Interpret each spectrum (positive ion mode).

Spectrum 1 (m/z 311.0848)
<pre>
[92.0511, 21]
[93.0566, 2]
[108.0461, 36]
[109.0495, 2]
[110.0613, 3]
[125.0601, 2]
[127.0523, 4]
[141.0551, 4] <C7H9O3+>
[154.0636, 11]
[155.0708, 8] <C8H11O3+>
[156.0139, 42]
[156.0793, 100] <C11H10N+>
[157.0169, 3]
[157.0818, 7]
[173.0606, 7]
[218.0261, 8]
[230.0826, 4]
[245.1067, 12] <C12H13N4O2+>
[311.0849, 18] <precursor>
</pre>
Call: Tentatively Sulfadimethoxine, COc1cc(NS(=O)(=O)c2ccc(N)cc2)nc(OC)n1 or a related isomer (C12H14N4O4S, [M+H]+). This scan alone may not settle the call. Observed at 3.9 min.
Chance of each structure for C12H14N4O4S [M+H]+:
  Sulfadimethoxine, COc1cc(NS(=O)(=O)c2ccc(N)cc2)nc(OC)n1 24%
  Sulfadoxine, COc1ncnc(NS(=O)(=O)c2ccc(N)cc2)c1OC 7%
  sulphamoprine, COc1cc(OC)nc(NS(=O)(=O)c2ccc(N)cc2)n1 3%
  none of these 66%

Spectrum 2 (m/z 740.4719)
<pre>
[87.0460, 8] <C4H7O2+>
[89.0613, 62] <C4H9O2+>
[107.0512, 15] <C7H7O+>
[133.0878, 100] <C6H13O3+>
[134.0917, 8]
[175.0979, 10] <C8H15O4+>
[177.1145, 48]
[221.1433, 10]
[259.0952, 6] <C15H15O4+>
[268.0992, 30] <C16H14NO3+>
[281.1579, 9] <C12H25O7+>
[417.1812, 11]
[417.6842, 6]
[429.1572, 7]
[498.2076, 54] <C16H36NO16+>
[498.7098, 28]
[499.2107, 15]
[501.2150, 6]
[517.1819, 9]
[723.4456, 25] <C32H67O17+>
[724.4461, 11]
[740.4719, 23] <precursor>
</pre>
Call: Ion formula probably C32H70NO17+. Likely class: Organooxygen compounds. This scan alone may not settle the call. Observed at 3.6 min.

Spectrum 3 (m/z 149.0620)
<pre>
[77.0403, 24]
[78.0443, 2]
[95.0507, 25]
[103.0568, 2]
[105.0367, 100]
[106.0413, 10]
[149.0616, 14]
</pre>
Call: Formula candidates: C6H13O2S+, score 0.54. Under C6H13O2S+: main product ions: 105.0367 C4H9OS+, 95.0507 C6H7O+. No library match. Observed at 4.1 min.

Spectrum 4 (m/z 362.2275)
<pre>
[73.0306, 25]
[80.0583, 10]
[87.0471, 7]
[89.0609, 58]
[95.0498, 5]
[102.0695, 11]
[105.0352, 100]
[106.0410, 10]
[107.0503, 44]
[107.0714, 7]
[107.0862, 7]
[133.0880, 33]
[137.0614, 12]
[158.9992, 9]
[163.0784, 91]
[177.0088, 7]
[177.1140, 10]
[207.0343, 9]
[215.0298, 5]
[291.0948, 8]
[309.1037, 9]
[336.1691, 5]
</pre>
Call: By mass alone: 107.0862 C8H11+, 89.0609 C4H9O2+. Commonly read as 89.0609 (polyethylene glycol unit), though other structures fit. No formula scored well. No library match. Observed at 3.6 min.

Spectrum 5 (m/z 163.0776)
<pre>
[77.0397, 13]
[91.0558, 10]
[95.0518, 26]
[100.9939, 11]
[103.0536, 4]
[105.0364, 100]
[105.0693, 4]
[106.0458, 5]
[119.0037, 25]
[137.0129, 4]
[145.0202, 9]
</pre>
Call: The ion is C10H11O2+. Some main peaks are unassigned, so the spectrum may be mixed. Observed at 3.8 min.

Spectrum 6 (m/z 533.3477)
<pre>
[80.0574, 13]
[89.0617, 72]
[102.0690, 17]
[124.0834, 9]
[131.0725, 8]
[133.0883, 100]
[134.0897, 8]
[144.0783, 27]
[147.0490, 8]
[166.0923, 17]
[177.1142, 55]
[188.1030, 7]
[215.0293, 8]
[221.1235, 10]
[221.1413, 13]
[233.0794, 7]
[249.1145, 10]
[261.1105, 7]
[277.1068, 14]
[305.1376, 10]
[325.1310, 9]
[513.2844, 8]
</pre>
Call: By mass alone: 89.0617 C4H9O2+. Commonly read as 89.0617 (polyethylene glycol unit), though other structures fit. No formula scored well. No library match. Observed at 4.0 min.

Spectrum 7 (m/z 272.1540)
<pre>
[105.0350, 3]
[172.0649, 13]
[173.0718, 100] <C10H9N2O+>
[174.0790, 30]
[175.0768, 2]
[245.0741, 2]
[272.1543, 62] <precursor>
</pre>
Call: Tentatively 1,N6-4-Oxo-(2E)-nonenal-adenine, CCCCCC(=O)Cc1cnc2c3[nH]cnc3ncn12 (C14H17N5O, [M+H]+). This scan alone may not settle the call. Observed at 3.6 min.
Chance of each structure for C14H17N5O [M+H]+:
  1,N6-4-Oxo-(2E)-nonenal-adenine, CCCCCC(=O)Cc1cnc2c3[nH]cnc3ncn12 57%
  none of these 43%

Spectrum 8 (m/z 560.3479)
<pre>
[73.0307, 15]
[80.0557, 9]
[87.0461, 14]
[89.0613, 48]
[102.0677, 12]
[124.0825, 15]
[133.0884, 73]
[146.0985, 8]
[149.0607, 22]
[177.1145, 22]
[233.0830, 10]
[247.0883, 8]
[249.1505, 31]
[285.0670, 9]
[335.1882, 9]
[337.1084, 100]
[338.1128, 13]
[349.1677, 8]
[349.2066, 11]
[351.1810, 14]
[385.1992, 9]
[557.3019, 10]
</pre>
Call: By mass alone: 89.0613 C4H9O2+, 87.0461 C4H7O2+. Commonly read as 89.0613 (polyethylene glycol unit), though other structures fit. No formula scored well. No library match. Observed at 4.0 min.

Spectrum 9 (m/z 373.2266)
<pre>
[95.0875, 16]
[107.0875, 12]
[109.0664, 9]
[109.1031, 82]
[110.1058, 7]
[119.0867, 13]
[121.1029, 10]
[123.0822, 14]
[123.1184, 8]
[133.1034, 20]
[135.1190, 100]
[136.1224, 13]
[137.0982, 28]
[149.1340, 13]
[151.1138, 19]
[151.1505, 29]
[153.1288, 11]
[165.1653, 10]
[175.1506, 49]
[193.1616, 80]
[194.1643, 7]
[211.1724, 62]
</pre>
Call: The ion is C19H33O7+. This scan alone may not settle the call. Some main peaks are unassigned, so the spectrum may be mixed. Observed at 3.6 min.

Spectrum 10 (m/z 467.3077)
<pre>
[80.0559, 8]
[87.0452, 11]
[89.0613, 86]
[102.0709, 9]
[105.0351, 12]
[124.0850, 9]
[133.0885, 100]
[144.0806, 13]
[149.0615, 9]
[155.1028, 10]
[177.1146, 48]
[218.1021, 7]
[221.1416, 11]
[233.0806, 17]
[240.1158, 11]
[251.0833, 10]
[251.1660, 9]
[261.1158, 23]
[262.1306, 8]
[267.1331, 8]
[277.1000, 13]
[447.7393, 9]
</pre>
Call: By mass alone: 89.0613 C4H9O2+, 87.0452 C4H7O2+. Commonly read as 89.0613 (polyethylene glycol unit), though other structures fit. No formula scored well. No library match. Observed at 3.8 min.

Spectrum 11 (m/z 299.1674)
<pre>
[107.0511, 77] <C7H7O+>
[131.0515, 21]
[133.0667, 14] <C9H9O+>
[147.0832, 15]
[149.0602, 18] <C9H9O2+>
[183.0827, 16] <C13H11O+>
[195.0804, 23] <C14H11O+>
[199.0771, 32] <C13H11O2+>
[209.1011, 23]
[211.0772, 97] <C14H11O2+>
[219.0827, 40] <C16H11O+>
[221.0969, 15] <C16H13O+>
[223.0783, 40]
[223.1138, 27] <C16H15O+>
[224.0810, 17]
[225.0913, 15] <C15H13O2+>
[233.0973, 29] <C17H13O+>
[237.0938, 100] <C16H13O2+>
[238.0987, 25]
[251.1103, 18]
[261.1294, 33]
[279.1404, 33]
</pre>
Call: Ion formula probably C19H23O3+. Observed at 3.6 min.

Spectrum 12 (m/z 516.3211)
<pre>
[73.0295, 16] <C3H5O2+>
[80.0558, 18]
[87.0476, 20]
[89.0615, 86] <C4H9O2+>
[102.0696, 30]
[107.0512, 10] <C7H7O+>
[111.0760, 8]
[124.0828, 27]
[133.0879, 100] <C6H13O3+>
[134.0917, 7]
[146.0956, 9] <C10H12N+>
[155.1013, 14]
[177.1142, 30] <C8H17O4+>
[193.1629, 6]
[211.1725, 8]
[233.0819, 21] <C13H13O4+>
[249.1139, 6] <C14H17O4+>
[277.1060, 7] <C15H17O5+>
[305.1384, 25]
[307.1535, 13]
[513.2789, 7]
[513.3336, 6]
</pre>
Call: Ion formula probably C26H46NO9+. This scan alone may not settle the call. Observed at 4.0 min.

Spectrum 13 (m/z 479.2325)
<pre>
[85.0291, 3]
[107.0510, 100] <C7H7O+>
[108.0536, 7]
[121.0646, 3]
[131.0505, 4] <C9H7O+>
[133.0669, 25] <C9H9O+>
[145.0677, 6]
[147.0820, 18] <C10H11O+>
[149.0604, 6] <C9H9O2+>
[161.0979, 6] <C11H13O+>
[173.0620, 4] <C11H9O2+>
[187.1145, 33]
[188.1189, 4]
[233.0811, 4]
[265.1436, 3]
[267.1584, 5] <C15H23O4+>
[268.1663, 3]
[269.1041, 3]
[279.1373, 3]
[281.1576, 14] <C12H25O7+>
[282.1595, 4]
[477.2712, 4]
</pre>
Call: Tentatively OCC1OC(OC(CCc2ccc(O)cc2)CC(O)CCc2ccc(O)cc2)C(O)C(O)C1O or a related isomer (C25H34O9, [M+H]+). Observed at 3.6 min.
Chance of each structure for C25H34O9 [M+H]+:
  OCC1OC(OC(CCc2ccc(O)cc2)CC(O)CCc2ccc(O)cc2)C(O)C(O)C1O 59%
  OCC1OC(OC(CCCCc2ccc(O)c(O)c2)CCc2ccc(O)cc2)C(O)C(O)C1O 5%
  none of these 36%

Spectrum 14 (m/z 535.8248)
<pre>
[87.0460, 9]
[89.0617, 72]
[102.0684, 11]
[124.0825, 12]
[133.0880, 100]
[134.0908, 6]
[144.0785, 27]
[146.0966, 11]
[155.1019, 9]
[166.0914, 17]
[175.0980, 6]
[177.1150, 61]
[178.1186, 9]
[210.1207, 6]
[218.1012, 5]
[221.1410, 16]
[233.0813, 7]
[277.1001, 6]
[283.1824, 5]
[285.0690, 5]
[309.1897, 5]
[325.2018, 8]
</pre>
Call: By mass alone: 89.0617 C4H9O2+, 87.0460 C4H7O2+. Commonly read as 89.0617 (polyethylene glycol unit), though other structures fit. No formula scored well. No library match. Observed at 4.0 min.

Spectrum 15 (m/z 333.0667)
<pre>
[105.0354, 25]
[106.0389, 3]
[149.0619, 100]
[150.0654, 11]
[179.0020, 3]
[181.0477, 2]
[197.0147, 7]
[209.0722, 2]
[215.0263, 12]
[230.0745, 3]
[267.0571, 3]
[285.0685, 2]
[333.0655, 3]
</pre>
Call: Tentatively Sulfadimethoxine, COc1cc(NS(=O)(=O)c2ccc(N)cc2)nc(OC)n1 (C12H14N4O4S, [M+Na]+). This ion alone may not settle the call. Observed at 3.9 min.

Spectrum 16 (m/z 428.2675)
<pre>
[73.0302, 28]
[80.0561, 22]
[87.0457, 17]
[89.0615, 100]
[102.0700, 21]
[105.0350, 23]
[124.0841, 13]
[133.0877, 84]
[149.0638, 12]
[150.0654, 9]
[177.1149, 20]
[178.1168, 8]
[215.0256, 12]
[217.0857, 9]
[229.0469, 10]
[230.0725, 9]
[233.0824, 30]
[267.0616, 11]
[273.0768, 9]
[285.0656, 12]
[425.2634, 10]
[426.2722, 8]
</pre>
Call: By mass alone: 89.0615 C4H9O2+, 87.0457 C4H7O2+, 73.0302 C3H5O2+. Commonly read as 89.0615 (polyethylene glycol unit), though other structures fit. No formula scored well. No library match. Observed at 3.8 min.

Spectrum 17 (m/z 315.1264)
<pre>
[92.0512, 4]
[105.0353, 33] <C7H5O+>
[106.0390, 3]
[107.0508, 3]
[108.0469, 6]
[149.0617, 100] <C9H9O2+>
[150.0656, 9]
[156.0792, 12]
[157.0836, 2]
[158.0108, 6]
[158.0845, 2]
[215.0240, 2]
[313.0837, 3]
</pre>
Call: Likely Diethylene glycol dibenzoate, O=C(OCCOCCOC(=O)c1ccccc1)c1ccccc1 or a close isomer (C18H18O5, [M+H]+). Observed at 3.9 min.
Chance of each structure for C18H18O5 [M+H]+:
  Diethylene glycol dibenzoate, O=C(OCCOCCOC(=O)c1ccccc1)c1ccccc1 47%
  none of these 53%

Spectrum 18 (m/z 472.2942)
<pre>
[73.0305, 21]
[80.0548, 13]
[89.0616, 100] <C4H9O2+>
[102.0701, 23]
[105.0342, 11] <C7H5O+>
[124.0834, 19]
[133.0873, 79] <C6H13O3+>
[149.0612, 29] <C9H9O2+>
[177.1142, 28] <C8H17O4+>
[197.0125, 13]
[215.0246, 15]
[233.0809, 37] <C13H13O4+>
[261.1125, 37]
[263.0947, 26]
[263.1277, 15]
[265.1443, 26] <C15H21O4+>
[267.0602, 12]
[283.0295, 21]
[285.0681, 18]
[295.0554, 15]
[313.0632, 14]
[469.2650, 12]
</pre>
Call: Ion formula probably C24H42NO8+. Observed at 3.9 min.
Chance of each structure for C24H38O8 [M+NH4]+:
  bis[2-(2-butoxyethoxy)ethyl] benzene-1,4-dicarboxylate, CCCCOCCOCCOC(=O)c1ccc(C(=O)OCCOCCOCCCC)cc1 10%
  bis[2-(2-butoxyethoxy)ethyl] benzene-1,2-dicarboxylate, CCCCOCCOCCOC(=O)c1ccccc1C(=O)OCCOCCOCCCC 4%
  none of these 86%

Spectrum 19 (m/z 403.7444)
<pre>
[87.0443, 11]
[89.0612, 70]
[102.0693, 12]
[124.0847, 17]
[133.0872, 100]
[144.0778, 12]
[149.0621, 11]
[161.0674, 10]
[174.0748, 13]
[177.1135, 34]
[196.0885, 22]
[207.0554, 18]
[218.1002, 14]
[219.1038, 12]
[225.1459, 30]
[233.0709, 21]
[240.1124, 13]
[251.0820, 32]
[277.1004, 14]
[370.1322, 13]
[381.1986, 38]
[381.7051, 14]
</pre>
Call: By mass alone: 89.0612 C4H9O2+, 87.0443 C4H7O2+. Commonly read as 89.0612 (polyethylene glycol unit), though other structures fit. No formula scored well. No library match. Observed at 3.7 min.

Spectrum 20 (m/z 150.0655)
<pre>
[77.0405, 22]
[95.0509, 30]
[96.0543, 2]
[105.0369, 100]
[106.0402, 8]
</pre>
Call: Ion formula probably C7H8N3O+. This scan alone may not settle the call. Some main peaks are unassigned, so the spectrum may be mixed. Observed at 3.7 min.

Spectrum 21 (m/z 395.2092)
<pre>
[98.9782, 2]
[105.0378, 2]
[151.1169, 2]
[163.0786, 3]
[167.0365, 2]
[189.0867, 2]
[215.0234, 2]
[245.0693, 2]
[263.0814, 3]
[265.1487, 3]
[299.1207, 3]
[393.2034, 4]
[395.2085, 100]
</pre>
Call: Ion formula probably C19H32NaO7+. This ion alone may not settle the call. Observed at 3.6 min.

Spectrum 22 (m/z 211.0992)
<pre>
[77.0408, 5]
[81.0719, 2]
[95.0513, 10]
[105.0355, 100] <C7H5O+>
[106.0392, 8]
[107.0874, 3]
[109.1020, 3]
[119.0881, 2]
[133.1025, 4]
[137.0975, 3]
[149.0624, 51]
[150.0652, 3]
</pre>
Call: Ion C11H15O4+, likely [M+H]+ of C11H14O4; structure open. Observed at 4.0 min.
Chance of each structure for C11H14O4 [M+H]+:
  2-(2-Hydroxyethoxy)ethyl benzoate, O=C(OCCOCCO)c1ccccc1 17%
  2-(methoxymethoxy)ethyl benzoate, COCOCCOC(=O)c1ccccc1 5%
  none of these 78%

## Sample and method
Organism: Homo sapiens
Instrument: maXis
Preparation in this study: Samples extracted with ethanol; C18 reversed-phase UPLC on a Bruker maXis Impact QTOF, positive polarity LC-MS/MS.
Material: oral cavity swab
Method: C18 RP-UPLC maXis Impact positive mode
Clinical group: healthy late preterm infant
Repository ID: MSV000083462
